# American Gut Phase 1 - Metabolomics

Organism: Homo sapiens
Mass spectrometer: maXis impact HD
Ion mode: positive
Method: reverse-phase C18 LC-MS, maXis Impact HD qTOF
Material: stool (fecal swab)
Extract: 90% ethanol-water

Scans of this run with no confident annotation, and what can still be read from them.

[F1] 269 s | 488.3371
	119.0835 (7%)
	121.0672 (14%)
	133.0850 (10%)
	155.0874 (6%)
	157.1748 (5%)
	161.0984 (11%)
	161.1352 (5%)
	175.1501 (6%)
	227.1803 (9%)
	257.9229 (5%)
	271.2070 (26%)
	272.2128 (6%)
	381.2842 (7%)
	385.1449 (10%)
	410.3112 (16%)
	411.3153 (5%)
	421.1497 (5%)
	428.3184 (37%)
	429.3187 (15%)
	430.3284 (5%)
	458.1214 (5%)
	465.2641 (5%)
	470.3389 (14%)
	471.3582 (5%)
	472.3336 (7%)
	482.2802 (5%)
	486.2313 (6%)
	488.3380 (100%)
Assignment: Ion formula probably C29H46NO5+.

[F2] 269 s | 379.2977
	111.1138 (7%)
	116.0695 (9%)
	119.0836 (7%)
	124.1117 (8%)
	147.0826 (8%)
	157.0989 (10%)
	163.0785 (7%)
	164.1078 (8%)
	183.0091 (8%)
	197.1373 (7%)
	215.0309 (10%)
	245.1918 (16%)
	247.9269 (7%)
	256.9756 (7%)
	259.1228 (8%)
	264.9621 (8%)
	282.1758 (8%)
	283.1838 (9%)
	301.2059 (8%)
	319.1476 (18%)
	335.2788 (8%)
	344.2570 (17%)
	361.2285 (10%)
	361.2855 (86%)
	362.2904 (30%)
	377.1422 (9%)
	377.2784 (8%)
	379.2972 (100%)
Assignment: C22H39N2O3+; most likely C22H38N2O3 as [M+H]+. No structure assigned. A better scan would help confirm this.
Assigned peaks: 124.1117 C8H14N+ | 164.1078 C10H14NO+ | 344.2570 C22H34NO2+ loss of H2O + NH3 | 361.2855 C22H37N2O2+ loss of H2O | 379.2972 precursor

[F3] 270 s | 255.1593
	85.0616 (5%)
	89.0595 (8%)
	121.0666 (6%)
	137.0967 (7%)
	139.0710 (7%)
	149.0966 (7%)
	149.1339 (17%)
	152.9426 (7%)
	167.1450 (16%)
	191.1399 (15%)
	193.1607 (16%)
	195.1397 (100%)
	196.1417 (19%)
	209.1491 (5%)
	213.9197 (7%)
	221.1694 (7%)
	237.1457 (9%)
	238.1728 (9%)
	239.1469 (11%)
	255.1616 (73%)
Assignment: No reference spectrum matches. Formula: undetermined. By mass alone: 149.0966 C10H13O+, 137.0967 C9H13O+, 89.0595 C4H9O2+.

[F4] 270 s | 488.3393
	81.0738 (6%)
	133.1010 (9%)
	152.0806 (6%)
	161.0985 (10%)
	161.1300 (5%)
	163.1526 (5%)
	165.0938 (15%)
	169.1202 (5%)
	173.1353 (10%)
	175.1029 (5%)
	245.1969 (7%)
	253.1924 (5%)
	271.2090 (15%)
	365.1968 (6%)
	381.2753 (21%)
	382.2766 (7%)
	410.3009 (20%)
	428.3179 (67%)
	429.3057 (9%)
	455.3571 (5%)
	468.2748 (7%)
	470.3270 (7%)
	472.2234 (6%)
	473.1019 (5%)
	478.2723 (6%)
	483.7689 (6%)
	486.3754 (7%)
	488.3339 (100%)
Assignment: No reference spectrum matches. Formula: undetermined. Neutral losses: H2O to 470.3270, C2H4O2 to 428.3179.

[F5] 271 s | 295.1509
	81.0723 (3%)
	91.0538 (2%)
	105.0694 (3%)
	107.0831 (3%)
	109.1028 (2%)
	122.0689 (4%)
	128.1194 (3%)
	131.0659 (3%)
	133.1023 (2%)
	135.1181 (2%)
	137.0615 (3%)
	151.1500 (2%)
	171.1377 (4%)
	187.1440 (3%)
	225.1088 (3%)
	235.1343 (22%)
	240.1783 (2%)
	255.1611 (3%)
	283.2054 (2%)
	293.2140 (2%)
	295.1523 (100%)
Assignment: Ion formula probably C14H24NaO5+. A better scan would help confirm this.

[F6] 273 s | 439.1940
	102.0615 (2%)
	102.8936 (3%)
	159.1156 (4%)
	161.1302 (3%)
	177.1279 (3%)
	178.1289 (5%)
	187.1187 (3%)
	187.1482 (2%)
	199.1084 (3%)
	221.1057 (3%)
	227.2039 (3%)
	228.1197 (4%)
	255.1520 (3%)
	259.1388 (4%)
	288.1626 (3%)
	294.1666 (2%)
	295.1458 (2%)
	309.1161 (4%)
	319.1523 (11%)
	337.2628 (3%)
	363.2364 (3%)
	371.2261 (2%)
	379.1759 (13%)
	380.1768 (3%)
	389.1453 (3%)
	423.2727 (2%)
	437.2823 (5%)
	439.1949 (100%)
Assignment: Ion formula probably C20H32NaO9+.

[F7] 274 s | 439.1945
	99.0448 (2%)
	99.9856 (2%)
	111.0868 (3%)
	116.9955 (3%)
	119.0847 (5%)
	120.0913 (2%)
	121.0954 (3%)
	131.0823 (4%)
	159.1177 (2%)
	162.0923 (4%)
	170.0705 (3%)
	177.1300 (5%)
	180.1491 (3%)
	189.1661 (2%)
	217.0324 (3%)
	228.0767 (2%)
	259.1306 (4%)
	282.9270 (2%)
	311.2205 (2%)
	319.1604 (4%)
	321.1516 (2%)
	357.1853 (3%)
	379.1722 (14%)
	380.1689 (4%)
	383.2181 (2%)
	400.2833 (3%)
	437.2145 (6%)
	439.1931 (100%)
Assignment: Ion formula probably C20H32NaO9+. A better scan would help confirm this.

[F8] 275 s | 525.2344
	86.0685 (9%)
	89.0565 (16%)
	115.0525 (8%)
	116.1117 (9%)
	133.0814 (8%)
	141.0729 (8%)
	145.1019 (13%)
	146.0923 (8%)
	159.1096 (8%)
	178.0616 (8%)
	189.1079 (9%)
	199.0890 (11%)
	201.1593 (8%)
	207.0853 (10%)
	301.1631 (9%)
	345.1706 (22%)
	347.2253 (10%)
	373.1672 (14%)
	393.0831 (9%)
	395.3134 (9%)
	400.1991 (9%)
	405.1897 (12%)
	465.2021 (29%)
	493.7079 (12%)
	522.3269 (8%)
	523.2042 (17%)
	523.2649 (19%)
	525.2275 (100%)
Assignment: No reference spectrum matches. Formula: undetermined. Neutral losses: C6H12O6 to 345.1706. By mass alone: 146.0923 C5H12N3O2+, 145.1019 C11H13+.

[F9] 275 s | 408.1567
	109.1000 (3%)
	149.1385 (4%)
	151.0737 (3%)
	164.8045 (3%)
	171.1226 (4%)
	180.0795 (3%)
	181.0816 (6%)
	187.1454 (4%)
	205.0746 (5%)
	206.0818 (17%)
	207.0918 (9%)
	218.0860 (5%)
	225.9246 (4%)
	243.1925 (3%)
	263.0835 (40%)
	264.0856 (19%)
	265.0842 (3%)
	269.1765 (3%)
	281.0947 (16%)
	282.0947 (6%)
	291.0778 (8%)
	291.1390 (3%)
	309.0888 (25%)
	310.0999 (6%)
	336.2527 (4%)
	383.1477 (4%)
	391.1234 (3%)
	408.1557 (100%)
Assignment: C22H22N3O5+; most likely C22H21N3O5 as [M+H]+. No structure assigned. A better scan would help confirm this.
Structure candidates for C22H21N3O5 [M+H]+, most likely first: CC(C)C(NC(=O)c1cc2c([nH]c3ccccc32)c(-c2ccc(CO)o2)n1)C(=O)O (in silico): 15% | none of these: 85%
Assigned peaks: 181.0816 C5H13N2O5+ | 206.0818 C11H12NO3+ | 207.0918 C14H11N2+ | 281.0947 C19H11N3+• | 291.0778 C17H11N2O3+ | 291.1390 C20H19O2+ | 309.0888 C20H11N3O+• | 408.1557 precursor

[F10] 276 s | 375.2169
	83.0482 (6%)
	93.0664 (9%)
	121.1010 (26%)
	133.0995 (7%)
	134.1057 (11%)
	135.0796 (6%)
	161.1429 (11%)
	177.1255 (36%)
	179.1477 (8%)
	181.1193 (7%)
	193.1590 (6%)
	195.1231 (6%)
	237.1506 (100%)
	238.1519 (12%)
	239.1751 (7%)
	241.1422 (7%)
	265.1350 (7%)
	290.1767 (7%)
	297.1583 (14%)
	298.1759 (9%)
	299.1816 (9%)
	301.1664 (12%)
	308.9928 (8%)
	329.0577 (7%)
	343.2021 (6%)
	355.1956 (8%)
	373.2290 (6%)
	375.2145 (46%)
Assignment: Ion formula probably C22H31O5+. A better scan would help confirm this.

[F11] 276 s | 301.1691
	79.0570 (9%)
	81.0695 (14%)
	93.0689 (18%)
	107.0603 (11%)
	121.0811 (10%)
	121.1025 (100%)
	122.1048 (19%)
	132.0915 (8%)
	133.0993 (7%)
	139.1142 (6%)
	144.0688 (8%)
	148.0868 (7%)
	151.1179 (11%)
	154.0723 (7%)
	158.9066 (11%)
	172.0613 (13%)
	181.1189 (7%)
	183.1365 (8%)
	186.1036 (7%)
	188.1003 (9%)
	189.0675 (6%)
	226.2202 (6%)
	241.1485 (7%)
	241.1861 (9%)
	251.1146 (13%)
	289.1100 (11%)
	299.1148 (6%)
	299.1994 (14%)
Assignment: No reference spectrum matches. Formula: undetermined. By mass alone: 107.0603 C6H7N2+, 81.0695 C6H9+.

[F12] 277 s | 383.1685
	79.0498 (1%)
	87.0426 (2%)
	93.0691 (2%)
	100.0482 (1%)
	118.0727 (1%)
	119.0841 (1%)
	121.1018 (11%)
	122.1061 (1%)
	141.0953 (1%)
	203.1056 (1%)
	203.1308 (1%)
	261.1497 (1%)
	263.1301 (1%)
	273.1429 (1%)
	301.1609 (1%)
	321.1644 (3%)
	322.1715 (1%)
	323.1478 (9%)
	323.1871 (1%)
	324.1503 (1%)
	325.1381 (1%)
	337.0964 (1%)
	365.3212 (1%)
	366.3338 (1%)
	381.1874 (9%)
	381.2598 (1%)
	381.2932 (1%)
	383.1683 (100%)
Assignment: Ion formula probably C17H28NaO8+. A better scan would help confirm this.

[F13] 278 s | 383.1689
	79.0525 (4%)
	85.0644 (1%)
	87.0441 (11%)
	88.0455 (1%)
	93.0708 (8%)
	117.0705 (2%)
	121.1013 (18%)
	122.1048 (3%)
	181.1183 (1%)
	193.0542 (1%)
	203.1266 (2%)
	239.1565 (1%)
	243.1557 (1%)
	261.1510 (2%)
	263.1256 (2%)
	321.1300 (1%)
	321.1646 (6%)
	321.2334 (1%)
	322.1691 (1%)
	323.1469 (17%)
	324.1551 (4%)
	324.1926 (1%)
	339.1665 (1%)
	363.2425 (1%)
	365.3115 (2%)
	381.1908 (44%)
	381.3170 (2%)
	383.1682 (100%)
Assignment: C17H28NaO8+; most likely C17H28O8 as [M+Na]+. No structure assigned. Class: Carboxylic acids and derivatives.
Structure candidates for C17H28O8 [M+Na]+, most likely first: 4,6,8-triacetyloxynonan-2-yl acetate, CC(=O)OC(C)CC(CC(CC(C)OC(C)=O)OC(C)=O)OC(C)=O: 25% | [5-acetyloxy-3,3-bis(2-acetyloxyethyl)pentyl] acetate, CC(=O)OCCC(CCOC(C)=O)(CCOC(C)=O)CCOC(C)=O: 23% | [(2R,3R,4R,5S)-3,4,5-triacetyloxynonan-2-yl] acetate, CCCCC(OC(C)=O)C(OC(C)=O)C(OC(C)=O)C(C)OC(C)=O: 8% | none of these: 44%
Assigned peaks: 87.0441 C4H7O2+ | 93.0708 C7H9+ | 121.1013 C9H13+ | 263.1256 C13H20NaO4+ | 323.1469 C15H24NaO6+ loss of C2H4O2 | 383.1682 precursor

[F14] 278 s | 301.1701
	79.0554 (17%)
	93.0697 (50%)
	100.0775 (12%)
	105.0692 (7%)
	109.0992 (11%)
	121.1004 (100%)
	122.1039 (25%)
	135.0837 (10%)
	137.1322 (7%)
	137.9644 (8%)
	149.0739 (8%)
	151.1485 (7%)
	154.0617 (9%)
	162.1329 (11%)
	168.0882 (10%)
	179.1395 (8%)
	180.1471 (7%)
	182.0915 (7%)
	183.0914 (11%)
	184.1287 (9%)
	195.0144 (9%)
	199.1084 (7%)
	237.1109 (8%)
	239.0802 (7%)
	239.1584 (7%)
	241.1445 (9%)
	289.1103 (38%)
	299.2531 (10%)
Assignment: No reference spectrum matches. Formula: undetermined. By mass alone: 151.1485 C11H19+, 137.1322 C10H17+, 105.0692 C8H9+, 93.0697 C7H9+.

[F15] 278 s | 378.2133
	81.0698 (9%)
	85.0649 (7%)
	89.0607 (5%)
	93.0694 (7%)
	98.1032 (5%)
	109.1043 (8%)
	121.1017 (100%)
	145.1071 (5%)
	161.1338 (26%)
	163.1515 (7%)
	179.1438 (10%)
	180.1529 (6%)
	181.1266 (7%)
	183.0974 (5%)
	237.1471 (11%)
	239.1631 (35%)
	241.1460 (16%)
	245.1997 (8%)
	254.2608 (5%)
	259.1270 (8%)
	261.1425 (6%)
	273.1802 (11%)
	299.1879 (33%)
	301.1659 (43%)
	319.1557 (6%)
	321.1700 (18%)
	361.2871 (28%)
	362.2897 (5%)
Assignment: Ion formula probably C17H32NO8+. A better scan would help confirm this.
Assigned peaks: 81.0698 C6H9+ | 85.0649 C5H9O+ | 89.0607 C4H9O2+ | 93.0694 C7H9+ | 121.1017 C9H13+ | 179.1438 C12H19O+ | 241.1460 C16H19NO+• | 301.1659 C15H25O6+ loss of C2H7NO2
